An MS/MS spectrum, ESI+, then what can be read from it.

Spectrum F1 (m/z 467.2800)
98.9855 16 H4O4P+
155.0124 25
177.0912 12 C11H13O2+
292.3051 15
296.2973 28
297.3013 12
313.2769 18 C19H37O3+ (C3H7O5P lost)
327.2921 100 C20H39O3+ (C2H5O5P lost)
328.2957 27
465.3294 15
-> Ion formula probably C22H44O8P+. Another ion of the same compound would help confirm this. Estimated probability 0.75. RT 6.7 min.

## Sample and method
Species: Ceratotherium simum simum
Acquired on: maXis
Preparation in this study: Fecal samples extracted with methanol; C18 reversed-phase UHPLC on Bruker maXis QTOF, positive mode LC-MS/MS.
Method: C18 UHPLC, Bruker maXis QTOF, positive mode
Material: feces
Extract: methanol
Dataset: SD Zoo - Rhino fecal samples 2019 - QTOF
